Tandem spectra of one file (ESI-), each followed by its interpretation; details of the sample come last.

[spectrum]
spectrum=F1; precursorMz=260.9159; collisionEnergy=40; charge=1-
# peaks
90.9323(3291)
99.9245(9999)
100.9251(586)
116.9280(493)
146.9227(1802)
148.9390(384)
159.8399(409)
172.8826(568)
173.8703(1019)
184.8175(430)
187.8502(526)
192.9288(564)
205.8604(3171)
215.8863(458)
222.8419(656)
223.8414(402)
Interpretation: Reads as inorganic or metal-containing ion. Estimated probability 0.80. tR 185 s.

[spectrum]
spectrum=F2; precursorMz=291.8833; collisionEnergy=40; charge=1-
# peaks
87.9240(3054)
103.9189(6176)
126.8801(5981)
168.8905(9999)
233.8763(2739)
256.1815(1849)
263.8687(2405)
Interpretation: Reads as inorganic or metal-containing ion. Estimated probability 0.80. tR 185 s.

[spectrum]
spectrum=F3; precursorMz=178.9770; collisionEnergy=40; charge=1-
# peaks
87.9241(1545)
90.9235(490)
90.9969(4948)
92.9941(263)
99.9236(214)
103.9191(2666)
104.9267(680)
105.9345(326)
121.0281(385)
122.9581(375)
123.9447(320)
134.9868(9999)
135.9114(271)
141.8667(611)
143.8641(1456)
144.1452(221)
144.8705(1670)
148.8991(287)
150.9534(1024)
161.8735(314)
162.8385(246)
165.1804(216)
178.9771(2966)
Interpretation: Reads as inorganic or metal-containing ion. Estimated probability 0.80. tR 185 s.

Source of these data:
Species: Edwardsiella tarda
MS platform: Agilent 6470A
Sample: treatment: exogenous L-arginine; time: 5 h; material: Bacterial cells; strain: ATCC 15947; medium: M9 minimal medium; sample source: Wild-type
Dataset: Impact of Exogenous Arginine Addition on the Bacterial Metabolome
